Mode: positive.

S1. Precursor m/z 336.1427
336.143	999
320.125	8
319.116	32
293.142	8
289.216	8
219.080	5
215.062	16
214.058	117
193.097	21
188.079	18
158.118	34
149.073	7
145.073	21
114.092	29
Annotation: Likely formula C16H19N5O2 ([M+Na]+, ion C16H19N5NaO2+). RT = 2.2 min.
Fragment ions: 114.092 = C6H12NO+ | 149.073 = C8H9N2O+ | 158.118 = C8H16NO2+ | 188.079 = C8H11N3NaO+ | 214.058 = C9H9N3NaO2+ | 319.116 = C16H16N4NaO2+ (NH3 lost) | 336.143 = C16H19N5NaO2+ (precursor)

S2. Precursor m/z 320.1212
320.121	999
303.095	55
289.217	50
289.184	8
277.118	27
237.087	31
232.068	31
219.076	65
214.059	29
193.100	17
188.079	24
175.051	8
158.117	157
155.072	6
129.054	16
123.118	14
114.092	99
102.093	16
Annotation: Likely formula C13H19N3O5 ([M+Na]+, ion C13H19N3NaO5+). RT = 2.2 min.
Fragment ions: 102.093 = C5H12NO+ | 114.092 = C6H12NO+ | 123.118 = C9H15+ | 158.117 = C8H16NO2+ | 188.079 = C8H11N3NaO+ | 214.059 = C9H9N3NaO2+ | 232.068 = C9H11N3NaO3+ (C4H8O2 lost) | 277.118 = C12H18N2NaO4+ (HNCO lost) | 303.095 = C13H16N2NaO5+ (NH3 lost) | 320.121 = C13H19N3NaO5+ (precursor)

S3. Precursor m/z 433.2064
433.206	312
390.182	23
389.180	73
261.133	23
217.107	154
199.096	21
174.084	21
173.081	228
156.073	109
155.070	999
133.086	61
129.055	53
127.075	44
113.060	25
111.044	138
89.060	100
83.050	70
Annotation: Tentatively 1,4,7,14,17,20-hexaoxacyclohexacosane-8,13,21,26-tetrone, O=C1CCCCC(=O)OCCOCCOC(=O)CCCCC(=O)OCCOCCO1 (C20H32O10, [M+H]+). Likely class: Carboxylic acids and derivatives. RT = 2.2 min.
Structure candidates for C20H32O10 [M+H]+, most likely first: 1,4,7,14,17,20-hexaoxacyclohexacosane-8,13,21,26-tetrone, O=C1CCCCC(=O)OCCOCCOC(=O)CCCCC(=O)OCCOCCO1 0.67 | other 0.33
Fragment ions: 83.050 = C5H7O+ | 89.060 = C4H9O2+ | 111.044 = C6H7O2+ | 127.075 = C7H11O2+ | 129.055 = C6H9O3+ | 133.086 = C6H13O3+ | 173.081 = C8H13O4+ | 217.107 = C10H17O5+ | 389.180 = C18H29O9+ (C2H4O lost) | 433.206 = C20H33O10+ (precursor)

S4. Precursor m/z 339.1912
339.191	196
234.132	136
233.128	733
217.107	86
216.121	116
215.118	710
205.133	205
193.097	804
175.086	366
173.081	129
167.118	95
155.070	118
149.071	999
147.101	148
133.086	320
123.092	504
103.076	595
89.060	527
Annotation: Likely formula C17H26N2O5 ([M+H]+, ion C17H27N2O5+). RT = 2.2 min.
Fragment ions: 103.076 = C5H11O2+ | 123.092 = C7H11N2+ | 147.101 = C7H15O3+ | 149.071 = C8H9N2O+ | 167.118 = C9H15N2O+ | 173.081 = C8H13O4+ | 175.086 = C10H11N2O+ | 193.097 = C10H13N2O2+ | 205.133 = C12H17N2O+ | 217.107 = C10H17O5+ | 233.128 = C13H17N2O2+ | 339.191 = C17H27N2O5+ (precursor)

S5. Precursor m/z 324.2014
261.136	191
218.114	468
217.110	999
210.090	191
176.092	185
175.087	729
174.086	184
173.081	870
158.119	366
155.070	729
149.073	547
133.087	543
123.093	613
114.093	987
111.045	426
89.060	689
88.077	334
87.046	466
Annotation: The ion is C14H30NO7+. RT = 2.2 min.
Fragment ions: 87.046 = C4H7O2+ | 89.060 = C4H9O2+ | 111.045 = C6H7O2+ | 133.087 = C6H13O3+ | 158.119 = C8H16NO2+ | 173.081 = C8H13O4+ | 261.136 = C12H21O6+ (C2H9NO lost)

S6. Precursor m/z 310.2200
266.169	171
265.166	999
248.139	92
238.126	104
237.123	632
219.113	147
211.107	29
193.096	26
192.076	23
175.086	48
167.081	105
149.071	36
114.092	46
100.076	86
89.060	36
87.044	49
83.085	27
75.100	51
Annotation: Ranked ion formulas (unconfirmed): C14H32NO6+ (56% of fragment height). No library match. RT = 2.2 min

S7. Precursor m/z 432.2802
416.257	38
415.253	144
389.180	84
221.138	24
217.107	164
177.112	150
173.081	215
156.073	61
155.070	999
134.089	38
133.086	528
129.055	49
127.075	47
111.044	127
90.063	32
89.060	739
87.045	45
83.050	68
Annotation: Tentatively Nonaethylene glycol, OCCOCCOCCOCCOCCOCCOCCOCCOCCO (C18H38O10, [M+NH4]+). Likely class: Organooxygen compounds. RT = 2.2 min.
Structure candidates for C18H38O10 [M+NH4]+, most likely first: Nonaethylene glycol, OCCOCCOCCOCCOCCOCCOCCOCCOCCO 0.59 | other 0.41
Fragment ions: 83.050 = C5H7O+ | 87.045 = C4H7O2+ | 89.060 = C4H9O2+ | 111.044 = C6H7O2+ | 127.075 = C7H11O2+ | 129.055 = C6H9O3+ | 133.086 = C6H13O3+ | 173.081 = C8H13O4+ | 177.112 = C8H17O4+ | 217.107 = C10H17O5+ | 415.253 = C18H39O10+ (NH3 lost)

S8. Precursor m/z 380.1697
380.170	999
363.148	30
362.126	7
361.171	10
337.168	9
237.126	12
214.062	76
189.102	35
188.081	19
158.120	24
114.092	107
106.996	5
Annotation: Tentative composition C18H23N5NaO3+. RT = 2.2 min.
Fragment ions: 114.092 = C6H12NO+ | 189.102 = C11H13N2O+ | 380.170 = C18H23N5NaO3+ (precursor)

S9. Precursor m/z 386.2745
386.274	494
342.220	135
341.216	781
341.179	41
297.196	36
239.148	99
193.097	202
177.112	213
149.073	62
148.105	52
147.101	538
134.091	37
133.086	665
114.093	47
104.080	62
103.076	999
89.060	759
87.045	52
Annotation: Tentative composition C17H40NO8+. RT = 2.3 min.
Fragment ions: 87.045 = C4H7O2+ | 89.060 = C4H9O2+ | 103.076 = C5H11O2+ | 133.086 = C6H13O3+ | 147.101 = C7H15O3+ | 177.112 = C8H17O4+ | 239.148 = C10H23O6+ | 341.216 = C15H33O8+ (C2H7N lost) | 386.274 = C17H40NO8+ (precursor)

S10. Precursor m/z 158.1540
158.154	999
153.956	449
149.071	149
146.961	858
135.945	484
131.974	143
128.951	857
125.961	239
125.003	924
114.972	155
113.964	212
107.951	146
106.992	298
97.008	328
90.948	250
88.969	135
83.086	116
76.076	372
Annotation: Likely formula C9H19NO ([M+H]+, ion C9H20NO+). Much of the strong signal is not assigned to this ion. RT = 2.3 min

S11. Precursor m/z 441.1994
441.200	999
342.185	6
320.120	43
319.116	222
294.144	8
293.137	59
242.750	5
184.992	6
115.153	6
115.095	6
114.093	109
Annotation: Tentatively Cc1ccc(NC(=O)NC(C)c2ccccn2)cc1NC(=O)NC(C)c1ccccn1 or a related isomer (C23H26N6O2, [M+Na]+). Likely class: Benzene and substituted derivatives. Another ion of the same compound would help confirm this. RT = 2.3 min.
Fragment ions: 114.093 = C6H12NO+ | 293.137 = C15H18N4NaO+ | 441.200 = C23H26N6NaO2+ (precursor)

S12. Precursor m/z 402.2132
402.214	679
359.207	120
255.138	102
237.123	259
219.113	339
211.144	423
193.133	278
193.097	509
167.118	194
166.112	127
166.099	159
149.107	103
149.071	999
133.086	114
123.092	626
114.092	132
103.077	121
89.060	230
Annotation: Losses from the precursor: HNCO to 359.207. Fragments with one fitting formula: 103.077 C5H11O2+, 89.060 C4H9O2+. Often a marker: 89.060 (polyethylene glycol unit); isomers are possible. No confident formula. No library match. RT = 2.3 min

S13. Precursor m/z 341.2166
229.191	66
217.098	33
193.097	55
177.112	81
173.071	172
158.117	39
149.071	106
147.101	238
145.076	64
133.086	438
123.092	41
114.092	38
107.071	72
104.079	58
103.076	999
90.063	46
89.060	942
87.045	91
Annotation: Tentatively COCCOCCOCCOCCOCCOCCOCCO or a related isomer (C15H32O8, [M+H]+). Likely class: Organooxygen compounds. RT = 2.3 min.
Structure candidates for C15H32O8 [M+H]+, most likely first: COCCOCCOCCOCCOCCOCCOCCO 0.40 | other 0.60
Fragment ions: 87.045 = C4H7O2+ | 89.060 = C4H9O2+ | 103.076 = C5H11O2+ | 107.071 = C4H11O3+ | 133.086 = C6H13O3+ | 147.101 = C7H15O3+ | 177.112 = C8H17O4+

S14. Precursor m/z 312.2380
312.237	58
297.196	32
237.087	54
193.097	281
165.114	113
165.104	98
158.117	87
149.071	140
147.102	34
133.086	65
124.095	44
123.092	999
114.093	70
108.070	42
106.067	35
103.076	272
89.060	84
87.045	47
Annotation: Fragments with one fitting formula: 114.093 C6H12NO+, 89.060 C4H9O2+. No confident formula. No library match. RT = 2.3 min

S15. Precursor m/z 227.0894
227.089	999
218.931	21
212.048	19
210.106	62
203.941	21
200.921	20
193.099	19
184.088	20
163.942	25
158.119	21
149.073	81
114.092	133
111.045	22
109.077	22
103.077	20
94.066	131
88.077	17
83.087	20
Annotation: Fragments with one fitting formula: 109.077 C6H9N2+, 94.066 C6H8N+, 88.077 C4H10NO+, 83.087 C6H11+. No confident formula. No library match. RT = 2.3 min

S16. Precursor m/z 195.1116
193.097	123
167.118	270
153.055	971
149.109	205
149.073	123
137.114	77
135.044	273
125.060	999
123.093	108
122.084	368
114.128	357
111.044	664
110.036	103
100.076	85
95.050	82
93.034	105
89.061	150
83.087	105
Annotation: Losses from the precursor: CO to 167.118. Fragments with one fitting formula: 123.093 C7H11N2+, 114.128 C7H16N+, 89.061 C4H9O2+, 83.087 C6H11+. Often a marker: 89.061 (polyethylene glycol unit); isomers are possible. No confident formula. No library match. RT = 2.3 min

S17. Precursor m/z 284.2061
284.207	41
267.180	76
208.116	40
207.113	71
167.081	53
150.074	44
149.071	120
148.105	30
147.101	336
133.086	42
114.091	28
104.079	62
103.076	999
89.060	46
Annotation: Likely 2,5,8,11,14,17-Hexaoxaoctadecane, COCCOCCOCCOCCOCCOC (C12H26O6, [M+NH4]+). RT = 2.3 min.
Structure candidates for C12H26O6 [M+NH4]+, most likely first: 2,5,8,11,14,17-Hexaoxaoctadecane, COCCOCCOCCOCCOCCOC 0.81 | other 0.19
Fragment ions: 89.060 = C4H9O2+ | 103.076 = C5H11O2+ | 133.086 = C6H13O3+ | 147.101 = C7H15O3+ | 267.180 = C12H27O6+ (NH3 lost) | 284.207 = C12H30NO6+ (precursor)

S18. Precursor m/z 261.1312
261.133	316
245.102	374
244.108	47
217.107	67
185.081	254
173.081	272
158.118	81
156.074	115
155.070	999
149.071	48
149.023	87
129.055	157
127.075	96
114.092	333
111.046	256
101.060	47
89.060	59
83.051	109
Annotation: Tentative composition C12H21O6+. May be an in-source fragment. RT = 2.3 min.
Fragment ions: 83.051 = C5H7O+ | 89.060 = C4H9O2+ | 101.060 = C5H9O2+ | 111.046 = C6H7O2+ | 127.075 = C7H11O2+ | 129.055 = C6H9O3+ | 173.081 = C8H13O4+ (C4H8O2 lost) | 185.081 = C9H13O4+ (C3H8O2 lost) | 217.107 = C10H17O5+ (C2H4O lost) | 245.102 = C11H17O6+ (CH4 lost) | 261.133 = C12H21O6+ (precursor)

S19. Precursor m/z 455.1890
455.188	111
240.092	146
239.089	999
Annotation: Tentative composition C20H32NaO10+. Another ion of the same compound would help confirm this. RT = 2.3 min.
Fragment ions: 239.089 = C10H16NaO5+ | 455.188 = C20H32NaO10+ (precursor)

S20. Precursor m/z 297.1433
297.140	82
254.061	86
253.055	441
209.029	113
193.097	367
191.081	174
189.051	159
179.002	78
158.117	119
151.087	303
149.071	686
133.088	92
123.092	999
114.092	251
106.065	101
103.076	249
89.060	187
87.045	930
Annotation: Losses from the precursor: C6H10O4 to 151.087. Fragments with one fitting formula: 106.065 C7H8N+, 89.060 C4H9O2+, 87.045 C4H7O2+. Often a marker: 89.060 (polyethylene glycol unit); isomers are possible. Ranked ion formulas (unconfirmed): C14H21N2O5+ (81% of fragment height). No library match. RT = 2.3 min

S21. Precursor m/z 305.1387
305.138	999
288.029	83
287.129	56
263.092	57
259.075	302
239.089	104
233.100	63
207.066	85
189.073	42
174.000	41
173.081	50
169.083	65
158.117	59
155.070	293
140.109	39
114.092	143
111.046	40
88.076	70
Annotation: Losses from the precursor: H2O to 287.129, C3H6 to 263.092. Fragments with one fitting formula: 140.109 C8H14NO+, 111.046 C6H7O2+, 88.076 C4H10NO+. No confident formula. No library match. RT = 2.3 min

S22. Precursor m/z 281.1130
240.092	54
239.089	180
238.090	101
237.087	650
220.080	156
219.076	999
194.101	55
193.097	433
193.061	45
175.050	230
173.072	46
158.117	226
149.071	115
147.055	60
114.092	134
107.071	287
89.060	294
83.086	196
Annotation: Losses from the precursor: C5H8O4 to 149.071. Fragments with one fitting formula: 107.071 C4H11O3+, 89.060 C4H9O2+, 83.086 C6H11+. Often a marker: 89.060 (polyethylene glycol unit); isomers are possible. Ranked ion formulas (unconfirmed): C13H17N2O5+ (81% of fragment height). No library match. RT = 2.3 min

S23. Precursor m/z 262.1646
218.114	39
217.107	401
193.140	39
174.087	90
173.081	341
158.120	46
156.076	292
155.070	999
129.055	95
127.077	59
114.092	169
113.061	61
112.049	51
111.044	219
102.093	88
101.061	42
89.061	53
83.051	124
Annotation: Tentative composition C12H24NO5+. A better scan would help confirm this. RT = 2.4 min

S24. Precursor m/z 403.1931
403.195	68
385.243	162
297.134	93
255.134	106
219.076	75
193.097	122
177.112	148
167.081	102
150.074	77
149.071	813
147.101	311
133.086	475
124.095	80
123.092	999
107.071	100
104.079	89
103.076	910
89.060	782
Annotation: Fragments with one fitting formula: 107.071 C4H11O3+, 89.060 C4H9O2+. Often a marker: 89.060 (polyethylene glycol unit); isomers are possible. No confident formula. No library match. RT = 2.4 min

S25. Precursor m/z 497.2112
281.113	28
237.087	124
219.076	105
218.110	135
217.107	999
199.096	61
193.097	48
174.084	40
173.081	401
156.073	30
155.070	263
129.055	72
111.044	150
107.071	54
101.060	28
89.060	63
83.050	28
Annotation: Probably not a sample metabolite as such: magnesium adduct ion, MgC17H37N4O9S+. A better scan would help confirm this. RT = 2.4 min

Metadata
Sample origin: Homo sapiens
Instrument: Q Exactive
Study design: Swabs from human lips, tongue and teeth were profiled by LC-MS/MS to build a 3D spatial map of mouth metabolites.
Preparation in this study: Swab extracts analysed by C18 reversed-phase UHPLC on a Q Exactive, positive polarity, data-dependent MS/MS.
Method: C18 RP-UHPLC, Q Exactive, positive mode
Material: mouth swab
Study: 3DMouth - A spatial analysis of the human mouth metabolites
